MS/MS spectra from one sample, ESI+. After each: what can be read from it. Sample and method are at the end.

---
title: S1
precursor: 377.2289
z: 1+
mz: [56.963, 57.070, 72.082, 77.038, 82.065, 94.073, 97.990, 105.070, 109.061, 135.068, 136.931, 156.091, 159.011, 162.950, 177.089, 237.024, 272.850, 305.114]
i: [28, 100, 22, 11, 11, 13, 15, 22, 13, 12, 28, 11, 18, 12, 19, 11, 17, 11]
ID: Small ions: 105.070 C8H9+, 82.065 C5H8N+, 77.038 C6H5+, 57.070 C4H9+. Retention time: 10.6 min.

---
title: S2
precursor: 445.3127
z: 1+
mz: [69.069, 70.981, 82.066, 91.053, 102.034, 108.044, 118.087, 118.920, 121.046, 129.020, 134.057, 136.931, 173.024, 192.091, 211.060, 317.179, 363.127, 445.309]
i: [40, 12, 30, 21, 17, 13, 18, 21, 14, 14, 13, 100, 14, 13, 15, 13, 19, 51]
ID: Small ions: 108.044 C6H6NO+, 102.034 C7H4N+, 82.066 C5H8N+. Retention time: 10.7 min.

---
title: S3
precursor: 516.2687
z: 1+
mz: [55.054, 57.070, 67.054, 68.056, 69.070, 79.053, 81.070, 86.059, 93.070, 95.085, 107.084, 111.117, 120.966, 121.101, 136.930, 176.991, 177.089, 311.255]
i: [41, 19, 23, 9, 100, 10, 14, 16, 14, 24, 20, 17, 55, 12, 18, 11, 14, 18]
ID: Tentatively the lipid PC 15:1 (C23H44NO8P, [M+Na]+). This ion alone may not settle the call. (p = 0.68). Retention time: 10.8 min.
Annotated peaks: 55.054 = C4H7+; 57.070 = C4H9+; 67.054 = C5H7+; 69.070 = C5H9+; 79.053 = C6H7+; 81.070 = C6H9+; 86.059 = C4H8NO+; 93.070 = C7H9+; 95.085 = C7H11+; 107.084 = C8H11+; 111.117 = C8H15+; 121.101 = C9H13+; 177.089 = C9H14NaO2+; 311.255 = C17H36NaO3+

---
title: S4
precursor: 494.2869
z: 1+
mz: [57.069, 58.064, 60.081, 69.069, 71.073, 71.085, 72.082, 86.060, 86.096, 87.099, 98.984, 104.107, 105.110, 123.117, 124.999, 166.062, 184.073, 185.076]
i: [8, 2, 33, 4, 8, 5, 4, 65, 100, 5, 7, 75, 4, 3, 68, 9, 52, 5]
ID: Ion C23H45NO8P+, likely [M+H]+ of C23H44NO8P; structure open. Likely class: Glycerophospholipids. (p = 0.82). Retention time: 10.9 min.
Annotated peaks: 57.069 = C4H9+; 60.081 = C3H10N+; 69.069 = C5H9+; 71.085 = C5H11+; 86.060 = C4H8NO+; 86.096 = C5H12N+; 98.984 = H4O4P+; 104.107 = C5H14NO+; 124.999 = C2H6O4P+; 166.062 = C5H13NO3P+; 184.073 = C5H15NO4P+

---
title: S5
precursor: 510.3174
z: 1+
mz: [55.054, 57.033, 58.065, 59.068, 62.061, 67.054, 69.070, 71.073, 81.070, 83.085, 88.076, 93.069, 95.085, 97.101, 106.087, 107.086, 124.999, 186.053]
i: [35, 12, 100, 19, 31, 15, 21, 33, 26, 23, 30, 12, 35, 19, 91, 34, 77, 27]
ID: Small ions: 106.087 C4H12NO2+, 97.101 C7H13+, 95.085 C7H11+, 93.069 C7H9+, 83.085 C6H11+, 81.070 C6H9+, 69.070 C5H9+, 67.054 C5H7+, 58.065 C3H8N+, 57.033 C3H5O+, 55.054 C4H7+. Retention time: 10.9 min.

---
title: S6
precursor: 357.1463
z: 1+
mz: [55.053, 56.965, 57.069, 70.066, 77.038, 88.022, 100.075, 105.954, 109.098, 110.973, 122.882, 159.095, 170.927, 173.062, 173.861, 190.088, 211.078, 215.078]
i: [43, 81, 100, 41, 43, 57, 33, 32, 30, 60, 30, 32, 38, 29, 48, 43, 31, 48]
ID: Small ions: 77.038 C6H5+, 57.069 C4H9+, 55.053 C4H7+. Retention time: 11.1 min.

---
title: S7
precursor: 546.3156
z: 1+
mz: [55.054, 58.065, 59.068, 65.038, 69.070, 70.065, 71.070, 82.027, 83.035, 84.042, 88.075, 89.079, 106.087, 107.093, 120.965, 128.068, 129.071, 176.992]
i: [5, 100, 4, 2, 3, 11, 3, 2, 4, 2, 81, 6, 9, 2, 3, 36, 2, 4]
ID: Ion C25H50NNaO8P+, likely [M+Na]+ of C25H50NO8P; structure open. Likely class: Glycerophospholipids. This ion alone may not settle the call. (p = 0.86). Retention time: 11.5 min.
Annotated peaks: 55.054 = C4H7+; 58.065 = C3H8N+; 70.065 = C4H8N+; 88.075 = C4H10NO+; 106.087 = C4H12NO2+; 128.068 = C4H11NNaO2+

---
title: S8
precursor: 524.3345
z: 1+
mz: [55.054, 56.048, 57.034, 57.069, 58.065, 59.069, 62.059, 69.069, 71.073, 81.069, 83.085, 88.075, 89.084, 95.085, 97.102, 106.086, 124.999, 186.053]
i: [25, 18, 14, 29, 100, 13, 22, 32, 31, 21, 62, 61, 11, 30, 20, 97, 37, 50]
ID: Ion C25H51NO8P+, likely [M+H]+ of C25H50NO8P; structure open. Likely class: Glycerophospholipids. (p = 0.90). Retention time: 11.6 min.
Annotated peaks: 55.054 = C4H7+; 56.048 = C3H6N+; 57.034 = C3H5O+; 57.069 = C4H9+; 58.065 = C3H8N+; 62.059 = C2H8NO+; 69.069 = C5H9+; 81.069 = C6H9+; 83.085 = C6H11+; 88.075 = C4H10NO+; 95.085 = C7H11+; 97.102 = C7H13+; 106.086 = C4H12NO2+; 124.999 = C2H6O4P+; 186.053 = C4H13NO5P+
Structure candidates for C25H50NO8P [M+H]+, most likely first: CCCCCCCCC=CCCCCCCCC(=O)OCC(O)COP(=O)(O)OCC[N+](C)(C)[O-] (in silico), p=0.17; something else, p=0.83

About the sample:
Listed for the study as a whole: bacterial community associated with wheatgrass, Agropyron cristatum
Instrument: Agilent iFunnel 6550 Q-ToF LC/MS System
Study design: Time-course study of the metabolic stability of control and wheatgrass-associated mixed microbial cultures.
Sample metadata: material: mixed microbial culture
Study: Metabolic output from Wheatgrass Mixed Microbial Culture
Repository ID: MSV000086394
